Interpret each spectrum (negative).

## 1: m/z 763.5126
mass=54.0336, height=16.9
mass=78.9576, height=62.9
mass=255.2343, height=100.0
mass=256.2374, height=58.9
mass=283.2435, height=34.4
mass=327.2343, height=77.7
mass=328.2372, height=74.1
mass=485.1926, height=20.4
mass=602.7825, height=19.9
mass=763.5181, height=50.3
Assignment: Composition C43H73NO8P-; not identified further. The selected precursor is its M+1 isotope peak. Elutes at 7.7 min. Collision energy 40.

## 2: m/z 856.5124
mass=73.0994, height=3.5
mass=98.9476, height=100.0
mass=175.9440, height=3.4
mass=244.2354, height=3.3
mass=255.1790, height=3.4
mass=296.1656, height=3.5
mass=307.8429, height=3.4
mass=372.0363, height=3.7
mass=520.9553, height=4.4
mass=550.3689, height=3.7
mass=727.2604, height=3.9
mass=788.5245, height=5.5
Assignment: Ion formula probably C46H76NNaO10P-. This ion alone may not settle the call. Some main peaks are unassigned, so the spectrum may be mixed. Elutes at 7.3 min. Collision energy 40.

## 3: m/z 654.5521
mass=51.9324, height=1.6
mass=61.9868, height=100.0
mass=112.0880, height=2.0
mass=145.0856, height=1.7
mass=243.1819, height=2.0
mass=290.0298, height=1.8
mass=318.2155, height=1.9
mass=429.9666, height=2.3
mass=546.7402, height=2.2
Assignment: Reads as inorganic or metal-containing ion. Elutes at 13.0 min. Collision energy 40.

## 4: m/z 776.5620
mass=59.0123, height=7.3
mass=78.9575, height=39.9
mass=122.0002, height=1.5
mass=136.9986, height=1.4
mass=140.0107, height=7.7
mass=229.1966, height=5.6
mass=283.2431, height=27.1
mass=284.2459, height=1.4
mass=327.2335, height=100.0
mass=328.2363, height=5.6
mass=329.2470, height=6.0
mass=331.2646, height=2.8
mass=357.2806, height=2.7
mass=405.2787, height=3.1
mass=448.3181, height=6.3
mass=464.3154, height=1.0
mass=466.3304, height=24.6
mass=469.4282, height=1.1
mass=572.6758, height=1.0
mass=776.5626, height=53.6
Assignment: A weak lead: PE O-40:6, C45H80NO7P, [M-H]-. Elutes at 11.2 min. Collision energy 40.
Assigned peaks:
229.1966 C17H25-
283.2431 C21H31-
327.2335 C22H31O2-
448.3181 C23H47NO5P-
466.3304 C23H49NO6P-
776.5626 C45H79NO7P- (precursor)

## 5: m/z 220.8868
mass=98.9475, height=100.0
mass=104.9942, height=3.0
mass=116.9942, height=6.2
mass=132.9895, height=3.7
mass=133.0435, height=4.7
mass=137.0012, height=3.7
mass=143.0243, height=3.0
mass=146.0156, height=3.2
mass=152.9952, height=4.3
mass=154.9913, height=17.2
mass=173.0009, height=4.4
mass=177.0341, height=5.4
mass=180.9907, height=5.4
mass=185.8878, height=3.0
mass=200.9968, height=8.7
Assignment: Reads as inorganic or metal-containing ion. Elutes at 13.3 min. Collision energy 40.

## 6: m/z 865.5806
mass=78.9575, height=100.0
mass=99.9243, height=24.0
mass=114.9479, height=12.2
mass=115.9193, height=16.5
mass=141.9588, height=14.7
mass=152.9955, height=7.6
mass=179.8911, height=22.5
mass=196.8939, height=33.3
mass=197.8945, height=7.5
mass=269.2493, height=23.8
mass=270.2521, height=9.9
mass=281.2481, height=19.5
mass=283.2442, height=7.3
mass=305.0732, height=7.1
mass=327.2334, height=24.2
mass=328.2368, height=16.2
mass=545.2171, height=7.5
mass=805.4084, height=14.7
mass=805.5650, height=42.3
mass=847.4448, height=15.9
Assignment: Composition C48H83NO10P-; not identified further. The selected precursor is its M+1 isotope peak. The spectrum may be mixed. Elutes at 7.7 min. Collision energy 40.

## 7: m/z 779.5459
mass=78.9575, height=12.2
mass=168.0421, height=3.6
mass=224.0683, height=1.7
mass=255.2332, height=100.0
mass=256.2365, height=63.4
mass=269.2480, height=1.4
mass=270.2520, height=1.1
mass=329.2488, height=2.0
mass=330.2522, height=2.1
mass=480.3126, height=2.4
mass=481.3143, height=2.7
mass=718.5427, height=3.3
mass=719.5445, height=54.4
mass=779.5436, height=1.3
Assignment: Ion formula probably C44H77NO8P-. The selected precursor is its M+1 isotope peak. Elutes at 9.0 min. Collision energy 40.

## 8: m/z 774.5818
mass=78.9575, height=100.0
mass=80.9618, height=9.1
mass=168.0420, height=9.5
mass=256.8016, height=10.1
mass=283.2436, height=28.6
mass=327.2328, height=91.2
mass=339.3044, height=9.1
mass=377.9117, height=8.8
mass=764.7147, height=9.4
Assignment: Ion formula probably C46H81NO6P-. This ion alone may not settle the call. Elutes at 13.5 min. Collision energy 40.
Assigned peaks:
168.0420 C4H11NO4P-
283.2436 C21H31-
327.2328 C22H31O2-
339.3044 C25H39-

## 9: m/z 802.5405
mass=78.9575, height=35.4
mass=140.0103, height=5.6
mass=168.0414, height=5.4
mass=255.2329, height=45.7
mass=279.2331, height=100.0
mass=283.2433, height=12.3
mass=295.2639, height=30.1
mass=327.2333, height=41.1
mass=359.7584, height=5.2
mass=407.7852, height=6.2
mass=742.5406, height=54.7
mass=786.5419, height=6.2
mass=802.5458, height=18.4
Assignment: Ion formula probably C46H77NO8P-. The spectrum may be mixed. Elutes at 8.2 min. Collision energy 40.
Assigned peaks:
255.2329 C16H31O2-
279.2331 C18H31O2-
283.2433 C21H31-
295.2639 C19H35O2-
327.2333 C22H31O2-
802.5458 C46H77NO8P- (precursor)

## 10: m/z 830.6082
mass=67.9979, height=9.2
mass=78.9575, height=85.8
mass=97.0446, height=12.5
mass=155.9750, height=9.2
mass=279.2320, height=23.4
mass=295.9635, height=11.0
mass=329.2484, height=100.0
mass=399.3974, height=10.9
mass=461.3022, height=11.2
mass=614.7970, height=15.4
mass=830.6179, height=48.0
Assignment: Probably PE O-44:7, C49H86NO7P, as [M-H]-. Elutes at 13.5 min. Collision energy 40.

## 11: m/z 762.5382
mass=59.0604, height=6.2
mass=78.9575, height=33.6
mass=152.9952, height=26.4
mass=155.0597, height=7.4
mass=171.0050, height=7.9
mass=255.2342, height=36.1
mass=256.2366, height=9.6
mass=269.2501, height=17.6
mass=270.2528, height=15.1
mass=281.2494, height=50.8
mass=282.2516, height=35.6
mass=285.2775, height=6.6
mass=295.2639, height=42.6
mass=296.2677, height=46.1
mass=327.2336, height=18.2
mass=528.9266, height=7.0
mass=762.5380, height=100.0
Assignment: Composition C41H78O10P-; not identified further. The selected precursor is its M+1 isotope peak. Elutes at 8.6 min. Collision energy 40.

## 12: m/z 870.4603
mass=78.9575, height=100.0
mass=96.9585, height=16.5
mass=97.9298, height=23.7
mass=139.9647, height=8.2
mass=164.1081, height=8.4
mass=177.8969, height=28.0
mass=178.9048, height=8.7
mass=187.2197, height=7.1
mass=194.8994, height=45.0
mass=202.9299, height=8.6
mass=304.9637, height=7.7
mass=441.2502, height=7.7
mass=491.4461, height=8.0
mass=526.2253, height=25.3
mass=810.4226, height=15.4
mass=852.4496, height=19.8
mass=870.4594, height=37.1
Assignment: Neutral losses: H2O to 852.4496. Elutes at 8.2 min. Collision energy 40.

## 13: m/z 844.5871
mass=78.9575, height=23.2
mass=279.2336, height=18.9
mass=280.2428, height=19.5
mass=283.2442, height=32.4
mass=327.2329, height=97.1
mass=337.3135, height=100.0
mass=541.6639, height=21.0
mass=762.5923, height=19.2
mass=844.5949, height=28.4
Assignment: Composition C49H83NO8P-; not identified further. Likely class: Glycerophospholipids. Elutes at 12.5 min. Collision energy 40.
Assigned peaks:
279.2336 C18H31O2-
327.2329 C22H31O2-
762.5923 C46H83O6P-•
844.5949 C49H83NO8P- (precursor)

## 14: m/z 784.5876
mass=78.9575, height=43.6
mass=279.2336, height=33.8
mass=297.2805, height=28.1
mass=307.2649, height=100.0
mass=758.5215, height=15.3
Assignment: Ion formula probably C44H83NO8P-. Elutes at 13.5 min. Collision energy 40.
Assigned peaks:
279.2336 C18H31O2-
297.2805 C19H37O2-
307.2649 C20H35O2-

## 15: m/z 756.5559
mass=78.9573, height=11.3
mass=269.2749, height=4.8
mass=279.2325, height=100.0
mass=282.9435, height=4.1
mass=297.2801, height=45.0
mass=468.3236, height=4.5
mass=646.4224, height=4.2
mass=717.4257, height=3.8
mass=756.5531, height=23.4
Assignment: Likely formula C42H80NO8P ([M-H]-, ion C42H79NO8P-). Likely class: Glycerophospholipids. Elutes at 12.1 min. Collision energy 40.
Assigned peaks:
279.2325 C18H31O2-
297.2801 C19H37O2-
468.3236 C26H47NO4P-
756.5531 C42H79NO8P- (precursor)

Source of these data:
Species: Mus musculus
Instrument: Thermo Q Exactive Plus Orbitrap
Sample metadata: time: 2 weeks post-surgery; genotype: Fgf21 floxed control (wild type); material: heart; treatment: transverse aortic constriction; method: negative ion mode, reversed phase C18; sample source: Heart
Project: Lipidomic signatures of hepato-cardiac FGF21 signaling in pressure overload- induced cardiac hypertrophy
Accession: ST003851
